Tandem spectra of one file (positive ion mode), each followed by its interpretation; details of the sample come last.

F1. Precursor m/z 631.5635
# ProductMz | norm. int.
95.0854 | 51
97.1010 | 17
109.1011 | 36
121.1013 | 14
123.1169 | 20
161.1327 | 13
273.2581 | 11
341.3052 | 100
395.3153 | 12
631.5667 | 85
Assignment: C41H75O4+; most likely C41H76O5 as [M+H-H2O]+. No structure assigned. Likely class: Glycerolipids. Estimated probability 0.91. Eluted at 54.4 min.
Fragment ions: 95.0854 C7H11+; 97.1010 C7H13+; 109.1011 C8H13+; 121.1013 C9H13+; 123.1169 C9H15+; 161.1327 C12H17+; 273.2581 C20H33+; 341.3052 C21H41O3+; 395.3153 C24H43O4+; 631.5667 precursor

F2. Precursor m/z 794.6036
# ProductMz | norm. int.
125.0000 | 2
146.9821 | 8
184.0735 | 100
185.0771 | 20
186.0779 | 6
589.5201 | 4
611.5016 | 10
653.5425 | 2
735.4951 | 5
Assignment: Probably PC O-38:5, C46H84NO7P, as [M+H]+. Estimated probability 0.84. Eluted at 54.4 min.
Fragment ions: 184.0735 C5H15NO4P+

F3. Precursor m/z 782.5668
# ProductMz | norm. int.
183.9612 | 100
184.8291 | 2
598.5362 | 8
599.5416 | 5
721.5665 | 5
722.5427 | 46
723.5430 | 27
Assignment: Ion formula C44H81NO8P+; adduct and structure open. This scan alone may not settle the call. Some main peaks are unassigned, so the spectrum may be mixed. Eluted at 54.4 min.

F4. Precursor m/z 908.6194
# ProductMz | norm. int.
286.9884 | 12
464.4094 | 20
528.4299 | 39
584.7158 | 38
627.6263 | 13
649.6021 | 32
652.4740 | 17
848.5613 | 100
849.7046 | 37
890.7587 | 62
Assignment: Ion formula probably C47H91NO13P+. Eluted at 54.5 min.

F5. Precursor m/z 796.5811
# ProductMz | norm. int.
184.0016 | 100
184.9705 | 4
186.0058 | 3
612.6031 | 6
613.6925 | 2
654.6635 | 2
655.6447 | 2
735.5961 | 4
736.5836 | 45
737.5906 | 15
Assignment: Ion formula probably C45H83NO8P+. Eluted at 54.6 min.
Fragment ions: 184.0016 C3H7NO6P+

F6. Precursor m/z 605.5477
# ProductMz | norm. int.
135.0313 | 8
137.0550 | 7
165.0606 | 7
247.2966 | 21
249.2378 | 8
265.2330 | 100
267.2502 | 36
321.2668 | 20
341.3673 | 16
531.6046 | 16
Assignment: Ion formula C39H73O4+; adduct and structure open. This scan alone may not settle the call. Eluted at 54.6 min.

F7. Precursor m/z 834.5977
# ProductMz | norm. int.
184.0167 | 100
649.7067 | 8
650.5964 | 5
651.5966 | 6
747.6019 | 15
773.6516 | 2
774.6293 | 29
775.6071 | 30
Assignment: Probably PC 40:6, C48H84NO8P, as [M+H]+. This scan alone may not settle the call. Estimated probability 0.74. Eluted at 54.6 min.
Fragment ions: 184.0167 C7H7NO3P+

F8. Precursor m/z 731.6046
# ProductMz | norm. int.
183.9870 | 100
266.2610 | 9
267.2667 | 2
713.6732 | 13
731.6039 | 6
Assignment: Ion formula C41H84N2O6P+; adduct and structure open. This scan alone may not settle the call. Eluted at 54.7 min.

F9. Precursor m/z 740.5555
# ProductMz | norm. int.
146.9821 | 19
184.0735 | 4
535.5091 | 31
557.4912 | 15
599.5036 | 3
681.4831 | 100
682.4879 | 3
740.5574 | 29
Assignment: A weak lead: PC O-32:1, C40H80NO7P, [M+Na]+. Estimated probability 0.55. Eluted at 54.7 min.
Fragment ions: 146.9821 C2H5NaO4P+; 681.4831 C37H71NaO7P+; 740.5574 precursor

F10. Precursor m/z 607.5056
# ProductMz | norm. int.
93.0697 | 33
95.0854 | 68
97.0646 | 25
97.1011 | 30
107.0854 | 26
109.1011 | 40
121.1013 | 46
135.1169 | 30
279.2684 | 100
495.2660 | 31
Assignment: Ion formula probably C41H67O3+. Eluted at 54.8 min.
Fragment ions: 93.0697 C7H9+; 95.0854 C7H11+; 97.0646 C6H9O+; 97.1011 C7H13+; 107.0854 C8H11+; 109.1011 C8H13+; 121.1013 C9H13+; 135.1169 C10H15+; 279.2684 C19H35O+

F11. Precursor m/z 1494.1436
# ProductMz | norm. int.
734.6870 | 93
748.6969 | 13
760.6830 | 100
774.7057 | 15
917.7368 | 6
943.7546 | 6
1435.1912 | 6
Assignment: Ion formula probably C80H164N2NaO16P2+. Another ion of the same compound would help confirm this. Some main peaks are unassigned, so the spectrum may be mixed. Eluted at 55.1 min.

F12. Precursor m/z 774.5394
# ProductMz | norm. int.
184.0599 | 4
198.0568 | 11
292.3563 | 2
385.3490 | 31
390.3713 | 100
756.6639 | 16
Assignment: Ion formula probably C45H77NO7P+. This scan alone may not settle the call. Eluted at 55.3 min.

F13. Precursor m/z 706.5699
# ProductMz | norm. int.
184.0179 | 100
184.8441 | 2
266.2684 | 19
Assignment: Ion formula probably C39H81NO7P+. This scan alone may not settle the call. Some main peaks are unassigned, so the spectrum may be mixed. Eluted at 55.3 min.

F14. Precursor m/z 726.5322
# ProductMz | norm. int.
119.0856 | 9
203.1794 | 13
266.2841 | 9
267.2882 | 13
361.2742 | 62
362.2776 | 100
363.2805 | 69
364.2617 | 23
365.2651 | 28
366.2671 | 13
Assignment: Ion formula probably C41H75NO7P+. The selected precursor is its M+2 isotope peak. Estimated probability 0.77. Eluted at 55.4 min.

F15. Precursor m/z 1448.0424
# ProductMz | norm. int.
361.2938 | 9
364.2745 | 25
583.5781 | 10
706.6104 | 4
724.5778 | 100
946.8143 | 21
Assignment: Ion formula probably C82H149N2O14P2+. Another ion of the same compound would help confirm this. Some main peaks are unassigned, so the spectrum may be mixed. Eluted at 55.4 min.

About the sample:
Species: Homo sapiens
Instrument: LTQ Orbitrap Velos
Study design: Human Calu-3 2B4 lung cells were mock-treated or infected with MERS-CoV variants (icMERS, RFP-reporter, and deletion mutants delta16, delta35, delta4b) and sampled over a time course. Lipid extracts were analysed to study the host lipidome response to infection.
Sample metadata: time: 0 hours; material: Calu-3 2B4 cells; treatment: mock infection; method: lipidomics, positive mode
Project: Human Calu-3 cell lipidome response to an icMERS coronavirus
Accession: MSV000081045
